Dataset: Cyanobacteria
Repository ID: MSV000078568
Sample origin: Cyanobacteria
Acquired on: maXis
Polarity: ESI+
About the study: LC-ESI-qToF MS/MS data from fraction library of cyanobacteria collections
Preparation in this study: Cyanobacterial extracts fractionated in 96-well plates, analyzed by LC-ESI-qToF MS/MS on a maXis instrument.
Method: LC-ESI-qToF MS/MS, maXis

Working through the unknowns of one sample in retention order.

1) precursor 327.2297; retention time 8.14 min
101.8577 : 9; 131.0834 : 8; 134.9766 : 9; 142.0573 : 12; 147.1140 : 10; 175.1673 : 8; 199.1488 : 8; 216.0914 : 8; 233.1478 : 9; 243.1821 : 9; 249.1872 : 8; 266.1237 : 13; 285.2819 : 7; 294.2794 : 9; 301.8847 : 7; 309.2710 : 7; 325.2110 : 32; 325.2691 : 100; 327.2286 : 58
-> Ion formula C20H32NaO2+; adduct and structure open. Another ion of the same compound would help confirm this. Much of the strong signal is not assigned to this ion.

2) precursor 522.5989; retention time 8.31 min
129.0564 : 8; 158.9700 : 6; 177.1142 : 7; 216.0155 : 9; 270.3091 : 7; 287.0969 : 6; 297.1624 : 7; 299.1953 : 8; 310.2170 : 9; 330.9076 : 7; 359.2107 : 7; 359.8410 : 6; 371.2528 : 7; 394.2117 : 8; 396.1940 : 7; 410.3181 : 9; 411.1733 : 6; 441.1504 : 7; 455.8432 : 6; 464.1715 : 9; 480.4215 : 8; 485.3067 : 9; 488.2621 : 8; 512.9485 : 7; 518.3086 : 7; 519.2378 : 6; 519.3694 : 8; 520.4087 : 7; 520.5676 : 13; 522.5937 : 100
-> Best ion formula, uncertain: C36H76N+. This scan alone may not settle the call.

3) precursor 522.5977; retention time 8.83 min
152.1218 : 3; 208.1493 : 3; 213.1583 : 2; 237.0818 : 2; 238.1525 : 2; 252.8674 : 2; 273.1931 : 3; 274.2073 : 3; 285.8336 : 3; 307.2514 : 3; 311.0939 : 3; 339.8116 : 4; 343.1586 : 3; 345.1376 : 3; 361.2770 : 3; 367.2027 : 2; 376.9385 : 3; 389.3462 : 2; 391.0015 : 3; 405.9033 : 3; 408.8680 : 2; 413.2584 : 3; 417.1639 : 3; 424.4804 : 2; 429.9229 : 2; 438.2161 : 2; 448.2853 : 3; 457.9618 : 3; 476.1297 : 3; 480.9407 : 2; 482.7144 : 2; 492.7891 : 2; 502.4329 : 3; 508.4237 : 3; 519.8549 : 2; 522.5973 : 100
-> Best ion formula, uncertain: C36H76N+. This scan alone may not settle the call.

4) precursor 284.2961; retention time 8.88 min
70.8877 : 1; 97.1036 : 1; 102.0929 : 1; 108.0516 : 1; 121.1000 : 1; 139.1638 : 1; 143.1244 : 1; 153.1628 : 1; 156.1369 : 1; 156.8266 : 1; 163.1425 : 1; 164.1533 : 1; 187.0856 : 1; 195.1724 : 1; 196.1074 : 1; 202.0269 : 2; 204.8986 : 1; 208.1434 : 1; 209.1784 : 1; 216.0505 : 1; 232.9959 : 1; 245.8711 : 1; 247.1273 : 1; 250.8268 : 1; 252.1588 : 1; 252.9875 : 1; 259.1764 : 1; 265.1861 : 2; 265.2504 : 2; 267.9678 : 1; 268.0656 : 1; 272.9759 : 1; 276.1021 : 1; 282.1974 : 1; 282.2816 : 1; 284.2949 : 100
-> Best ion formula, uncertain: C18H38NO+. This scan alone may not settle the call.

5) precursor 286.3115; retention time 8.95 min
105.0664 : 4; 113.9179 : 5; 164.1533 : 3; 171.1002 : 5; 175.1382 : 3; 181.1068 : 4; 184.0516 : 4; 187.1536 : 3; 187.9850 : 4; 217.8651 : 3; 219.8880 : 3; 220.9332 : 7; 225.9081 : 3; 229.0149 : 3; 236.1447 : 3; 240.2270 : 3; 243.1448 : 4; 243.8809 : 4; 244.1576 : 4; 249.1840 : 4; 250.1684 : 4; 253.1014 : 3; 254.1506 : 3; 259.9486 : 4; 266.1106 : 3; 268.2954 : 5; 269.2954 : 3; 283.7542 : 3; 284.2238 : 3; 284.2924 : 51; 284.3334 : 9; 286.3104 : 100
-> Ion formula C18H40NO+; adduct and structure open. This scan alone may not settle the call.

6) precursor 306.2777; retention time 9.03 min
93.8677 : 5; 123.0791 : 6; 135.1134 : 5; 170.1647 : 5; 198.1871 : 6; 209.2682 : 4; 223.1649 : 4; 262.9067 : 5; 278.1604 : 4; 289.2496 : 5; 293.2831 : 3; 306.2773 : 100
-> Best ion formula, uncertain: C18H37NNaO+. Another ion of the same compound would help confirm this.
Fragment ions: m/z 306.2773 C18H37NNaO+ precursor; m/z 289.2496 C18H34NaO+ (NH3 lost); m/z 198.1871 C12H24NO+

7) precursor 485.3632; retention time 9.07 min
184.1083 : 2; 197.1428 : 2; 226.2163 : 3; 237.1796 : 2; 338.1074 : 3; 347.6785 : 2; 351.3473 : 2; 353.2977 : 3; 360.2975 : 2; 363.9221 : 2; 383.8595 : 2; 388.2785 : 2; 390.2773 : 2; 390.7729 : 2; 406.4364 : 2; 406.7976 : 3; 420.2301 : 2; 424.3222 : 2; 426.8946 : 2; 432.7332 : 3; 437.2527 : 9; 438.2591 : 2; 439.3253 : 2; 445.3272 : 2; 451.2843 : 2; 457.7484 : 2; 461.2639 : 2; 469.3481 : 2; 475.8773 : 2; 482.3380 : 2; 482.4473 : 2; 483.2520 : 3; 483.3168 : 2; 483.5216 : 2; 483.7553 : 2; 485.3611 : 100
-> Best ion formula, uncertain: C29H50NaO4+. Another ion of the same compound would help confirm this.

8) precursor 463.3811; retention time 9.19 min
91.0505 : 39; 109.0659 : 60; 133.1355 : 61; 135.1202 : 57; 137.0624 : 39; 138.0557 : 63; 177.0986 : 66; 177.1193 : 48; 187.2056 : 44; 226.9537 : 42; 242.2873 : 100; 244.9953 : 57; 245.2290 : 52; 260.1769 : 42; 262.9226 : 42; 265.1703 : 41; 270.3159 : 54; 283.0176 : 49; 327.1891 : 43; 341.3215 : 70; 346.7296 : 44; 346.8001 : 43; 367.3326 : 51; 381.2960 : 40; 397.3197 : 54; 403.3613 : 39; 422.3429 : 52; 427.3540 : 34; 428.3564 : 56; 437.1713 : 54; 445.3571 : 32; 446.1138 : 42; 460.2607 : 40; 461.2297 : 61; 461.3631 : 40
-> Best ion formula, uncertain: C29H51O4+. This scan alone may not settle the call. Much of the strong signal is not assigned to this ion.

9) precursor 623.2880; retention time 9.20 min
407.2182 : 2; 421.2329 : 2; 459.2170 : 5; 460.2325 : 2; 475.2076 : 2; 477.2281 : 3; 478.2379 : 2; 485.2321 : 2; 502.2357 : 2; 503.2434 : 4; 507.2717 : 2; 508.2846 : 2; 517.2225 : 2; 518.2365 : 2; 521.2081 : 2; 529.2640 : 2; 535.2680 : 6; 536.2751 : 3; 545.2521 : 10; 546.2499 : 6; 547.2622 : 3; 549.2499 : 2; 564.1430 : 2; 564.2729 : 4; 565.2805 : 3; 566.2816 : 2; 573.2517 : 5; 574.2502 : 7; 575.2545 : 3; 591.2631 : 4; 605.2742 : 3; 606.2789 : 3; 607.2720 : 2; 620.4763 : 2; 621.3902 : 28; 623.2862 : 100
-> Likely formula C36H38N4O6 ([M+H]+, ion C36H39N4O6+). Class: Tetrapyrroles and derivatives. This scan alone may not settle the call.
Fragment ions: m/z 623.2862 C36H39N4O6+ precursor; m/z 605.2742 C36H37N4O5+ (H2O lost); m/z 591.2631 C35H35N4O5+ (CH4O lost); m/z 573.2517 C35H33N4O4+ (CH6O2 lost); m/z 565.2805 C34H37N4O4+ (C2H2O2 lost); m/z 549.2499 C33H33N4O4+ (C3H6O2 lost); m/z 547.2622 C35H35N2O4+ (CH4N2O2 lost); m/z 545.2521 C34H33N4O3+ (C2H6O3 lost); m/z 535.2680 C33H35N4O3+ (C3H4O3 lost); m/z 521.2081 C32H29N2O5+; m/z 518.2365 C34H32NO4+; m/z 517.2225 C32H29N4O3+; m/z 508.2846 C34H38NO3+; m/z 477.2281 C30H29N4O2+

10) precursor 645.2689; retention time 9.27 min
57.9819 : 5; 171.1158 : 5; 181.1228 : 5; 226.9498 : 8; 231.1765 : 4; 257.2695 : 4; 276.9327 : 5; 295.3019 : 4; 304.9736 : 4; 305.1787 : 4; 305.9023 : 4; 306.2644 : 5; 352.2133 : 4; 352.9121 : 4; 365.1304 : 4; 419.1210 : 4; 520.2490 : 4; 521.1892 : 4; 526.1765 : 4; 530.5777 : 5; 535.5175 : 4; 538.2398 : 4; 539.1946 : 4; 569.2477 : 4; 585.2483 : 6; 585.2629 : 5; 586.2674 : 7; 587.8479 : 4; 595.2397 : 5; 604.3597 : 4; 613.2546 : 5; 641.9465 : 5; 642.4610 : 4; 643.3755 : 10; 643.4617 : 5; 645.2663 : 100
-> Ion formula C36H38N4NaO6+; adduct and structure open. Another ion of the same compound would help confirm this.

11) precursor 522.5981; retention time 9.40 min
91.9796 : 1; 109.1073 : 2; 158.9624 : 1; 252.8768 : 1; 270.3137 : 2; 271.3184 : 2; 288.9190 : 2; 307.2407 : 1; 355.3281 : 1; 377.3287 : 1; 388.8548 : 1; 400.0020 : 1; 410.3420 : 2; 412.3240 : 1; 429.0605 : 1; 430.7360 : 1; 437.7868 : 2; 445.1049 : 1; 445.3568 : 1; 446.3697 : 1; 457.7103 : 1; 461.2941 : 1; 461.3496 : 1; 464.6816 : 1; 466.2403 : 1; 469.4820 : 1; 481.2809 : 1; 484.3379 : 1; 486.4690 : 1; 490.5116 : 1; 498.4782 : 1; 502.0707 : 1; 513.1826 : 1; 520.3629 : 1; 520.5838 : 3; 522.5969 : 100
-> Best ion formula, uncertain: C36H76N+.

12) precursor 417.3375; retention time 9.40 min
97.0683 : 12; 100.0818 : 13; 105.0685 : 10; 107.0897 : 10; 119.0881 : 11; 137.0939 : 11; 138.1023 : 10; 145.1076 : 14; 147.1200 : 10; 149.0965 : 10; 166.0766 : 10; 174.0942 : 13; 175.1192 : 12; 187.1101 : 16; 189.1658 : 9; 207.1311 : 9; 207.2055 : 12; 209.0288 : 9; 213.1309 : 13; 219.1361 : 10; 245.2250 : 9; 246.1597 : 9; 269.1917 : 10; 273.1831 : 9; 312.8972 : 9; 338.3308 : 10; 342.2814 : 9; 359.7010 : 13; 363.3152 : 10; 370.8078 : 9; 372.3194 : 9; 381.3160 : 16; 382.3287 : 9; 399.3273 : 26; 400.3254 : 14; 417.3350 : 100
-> Best ion formula, uncertain: C27H45O3+.

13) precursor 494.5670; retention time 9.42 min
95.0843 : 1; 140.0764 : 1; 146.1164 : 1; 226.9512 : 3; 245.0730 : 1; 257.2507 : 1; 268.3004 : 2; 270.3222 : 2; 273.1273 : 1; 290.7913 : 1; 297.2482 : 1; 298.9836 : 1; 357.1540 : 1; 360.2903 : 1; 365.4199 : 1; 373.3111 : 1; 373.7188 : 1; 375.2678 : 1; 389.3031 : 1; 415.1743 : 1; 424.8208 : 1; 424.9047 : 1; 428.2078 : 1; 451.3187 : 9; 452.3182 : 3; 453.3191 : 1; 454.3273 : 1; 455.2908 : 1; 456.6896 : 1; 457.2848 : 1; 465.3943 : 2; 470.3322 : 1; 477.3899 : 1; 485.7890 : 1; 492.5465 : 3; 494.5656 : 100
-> Best ion formula, uncertain: C34H72N+. This scan alone may not settle the call.

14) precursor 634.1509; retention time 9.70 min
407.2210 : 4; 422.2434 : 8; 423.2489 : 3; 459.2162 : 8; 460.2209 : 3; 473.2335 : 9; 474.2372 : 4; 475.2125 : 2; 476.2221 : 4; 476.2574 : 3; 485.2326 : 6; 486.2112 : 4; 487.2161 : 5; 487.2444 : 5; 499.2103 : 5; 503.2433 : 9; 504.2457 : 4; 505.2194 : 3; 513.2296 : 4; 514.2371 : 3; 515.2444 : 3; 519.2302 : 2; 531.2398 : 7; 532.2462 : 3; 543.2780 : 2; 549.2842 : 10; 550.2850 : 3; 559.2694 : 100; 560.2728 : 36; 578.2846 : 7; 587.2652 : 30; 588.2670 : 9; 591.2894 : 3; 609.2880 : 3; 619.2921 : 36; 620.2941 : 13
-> Best ion formula, uncertain: C27H30NaO16+. What was isolated is the M+1 isotope of that ion.

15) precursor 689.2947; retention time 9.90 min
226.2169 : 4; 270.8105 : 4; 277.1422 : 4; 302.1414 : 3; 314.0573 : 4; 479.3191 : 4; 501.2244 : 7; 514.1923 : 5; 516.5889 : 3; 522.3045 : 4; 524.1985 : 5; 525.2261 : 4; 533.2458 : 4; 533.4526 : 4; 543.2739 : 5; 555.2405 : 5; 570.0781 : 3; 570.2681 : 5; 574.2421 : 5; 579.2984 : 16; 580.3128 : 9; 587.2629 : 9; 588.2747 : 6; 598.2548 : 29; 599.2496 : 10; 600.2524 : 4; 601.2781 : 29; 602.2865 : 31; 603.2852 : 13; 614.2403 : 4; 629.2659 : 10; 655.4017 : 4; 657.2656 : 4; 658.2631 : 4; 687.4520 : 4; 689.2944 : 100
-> Likely formula C38H42N4O7 ([M+Na]+, ion C38H42N4NaO7+). Another ion of the same compound would help confirm this.
Fragment ions: m/z 689.2944 C38H42N4NaO7+ precursor; m/z 657.2656 C37H38N4NaO6+ (CH4O lost); m/z 580.3128 C36H42N3O4+; m/z 226.2169 C14H28NO+
